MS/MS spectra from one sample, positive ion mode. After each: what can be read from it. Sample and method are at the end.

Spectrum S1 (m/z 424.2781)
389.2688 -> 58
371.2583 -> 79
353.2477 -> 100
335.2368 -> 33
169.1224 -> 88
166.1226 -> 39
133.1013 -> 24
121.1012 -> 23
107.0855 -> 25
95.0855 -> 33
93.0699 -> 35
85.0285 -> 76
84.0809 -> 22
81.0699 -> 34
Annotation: Fragments with one fitting formula: 121.1012 C9H13+, 107.0855 C8H11+, 95.0855 C7H11+, 93.0699 C7H9+, 85.0285 C4H5O2+, 84.0809 C5H10N+, 81.0699 C6H9+. Often a marker: 84.0809 (lysine or pipecolate immonium); isomers are possible. Formula: undetermined. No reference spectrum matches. Retention 289 s.

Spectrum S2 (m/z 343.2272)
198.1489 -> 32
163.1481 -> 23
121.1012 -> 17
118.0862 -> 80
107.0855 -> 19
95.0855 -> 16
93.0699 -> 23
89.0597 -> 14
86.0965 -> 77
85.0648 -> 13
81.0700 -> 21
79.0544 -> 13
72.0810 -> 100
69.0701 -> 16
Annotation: Fragments with one fitting formula: 163.1481 C12H19+, 121.1012 C9H13+, 118.0862 C5H12NO2+, 107.0855 C8H11+, 95.0855 C7H11+, 93.0699 C7H9+, 89.0597 C4H9O2+, 86.0965 C5H12N+, 81.0700 C6H9+, 79.0544 C6H7+, 72.0810 C4H10N+, 69.0701 C5H9+. Often a marker: 86.0965 (leucine or isoleucine immonium); isomers are possible. Formula: undetermined. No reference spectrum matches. Retention 292 s.

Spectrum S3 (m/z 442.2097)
442.2097 -> 100 <precursor>
325.1520 -> 20 <C17H22N2NaO3+>
317.1256 -> 44 <C18H18N2NaO2+>
313.1518 -> 21 <C16H22N2NaO3+>
241.2274 -> 36
202.0837 -> 32 <C10H13NNaO2+>
188.0682 -> 17 <C9H11NNaO2+>
145.1013 -> 13 <C11H13+>
109.1011 -> 13 <C8H13+>
95.0856 -> 16 <C7H11+>
95.0491 -> 16 <C6H7O+>
93.0699 -> 13 <C7H9+>
89.0597 -> 14
81.0700 -> 18 <C6H9+>
Annotation: Likely formula C25H29N3O3 ([M+Na]+, ion C25H29N3NaO3+). This scan alone may not settle the call. Retention 290 s.

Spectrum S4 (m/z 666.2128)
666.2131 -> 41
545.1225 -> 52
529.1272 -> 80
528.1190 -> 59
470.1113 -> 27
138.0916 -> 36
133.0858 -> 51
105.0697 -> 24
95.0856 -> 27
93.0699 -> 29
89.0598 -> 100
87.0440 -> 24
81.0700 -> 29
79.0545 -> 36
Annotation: Fragments with one fitting formula: 138.0916 C8H12NO+, 105.0697 C8H9+, 95.0856 C7H11+, 93.0699 C7H9+, 89.0598 C4H9O2+, 87.0440 C4H7O2+, 81.0700 C6H9+, 79.0545 C6H7+. Often a marker: 89.0598 (polyethylene glycol unit); isomers are possible. Tentative formulas, best first: C29H36N3O15+ (100% of fragment height); C22H41N3O18P+ (100% of fragment height). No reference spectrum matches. Retention 291 s.

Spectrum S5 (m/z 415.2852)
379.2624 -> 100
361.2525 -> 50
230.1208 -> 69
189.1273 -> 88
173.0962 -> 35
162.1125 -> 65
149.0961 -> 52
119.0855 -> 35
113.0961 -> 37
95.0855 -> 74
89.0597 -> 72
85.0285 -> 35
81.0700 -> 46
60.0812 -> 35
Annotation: Neutral losses: 3 H2O to 361.2525. Fragments with one fitting formula: 119.0855 C9H11+, 95.0855 C7H11+, 89.0597 C4H9O2+, 85.0285 C4H5O2+, 81.0700 C6H9+, 60.0812 C3H10N+. Often a marker: 89.0597 (polyethylene glycol unit), 85.0285 (the acylcarnitine marker); isomers are possible. Formula: undetermined. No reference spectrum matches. Retention 287 s.

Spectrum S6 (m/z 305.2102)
287.2002 -> 3
244.1318 -> 3
241.1274 -> 6
232.1221 -> 23
223.1169 -> 32
214.1114 -> 15
205.1060 -> 6
150.0997 -> 4
149.0962 -> 100 <C10H13O+>
113.0597 -> 18 <C6H9O2+>
109.1011 -> 3
107.0855 -> 4
95.0855 -> 4 <C7H11+>
81.0700 -> 3
Annotation: Ion formula probably C19H29O3+. Retention 288 s.

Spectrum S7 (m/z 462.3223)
462.3214 -> 100 <precursor>
263.2090 -> 2
187.1478 -> 3 <C14H19+>
165.0909 -> 2 <C10H13O2+>
149.0962 -> 2 <C10H13O+>
145.1012 -> 7 <C11H13+>
109.1012 -> 3 <C8H13+>
107.0856 -> 2 <C8H11+>
105.0700 -> 2 <C8H9+>
95.0855 -> 3 <C7H11+>
93.0698 -> 2 <C7H9+>
86.0965 -> 3 <C5H12N+>
84.0809 -> 4 <C5H10N+>
81.0701 -> 3 <C6H9+>
Annotation: Ion formula probably C27H44NO5+. Retention 294 s.

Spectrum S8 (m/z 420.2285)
303.1701 -> 5 <C17H23N2O3+>
296.1469 -> 9
295.1436 -> 100 <C18H19N2O2+>
291.1699 -> 8 <C16H23N2O3+>
180.1019 -> 19 <C10H14NO2+>
166.0864 -> 55 <C9H12NO2+>
130.0652 -> 23 <C9H8N+>
121.1012 -> 4 <C9H13+>
119.0856 -> 6 <C9H11+>
109.1012 -> 3
95.0856 -> 6 <C7H11+>
93.0700 -> 4 <C7H9+>
81.0701 -> 6 <C6H9+>
67.0546 -> 4
Annotation: Likely formula C25H29N3O3 ([M+H]+, ion C25H30N3O3+). Retention 290 s.

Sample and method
Organism or sample type: Homo sapiens
MS platform: Q Exactive
Study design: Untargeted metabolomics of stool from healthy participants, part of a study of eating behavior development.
Material: stool
Method: C18 RP-UHPLC, Q Exactive, positive mode
Extract: ethanol-water (9:1)
Clinical group: healthy
Data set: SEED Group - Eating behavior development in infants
Keywords: Metabolomics
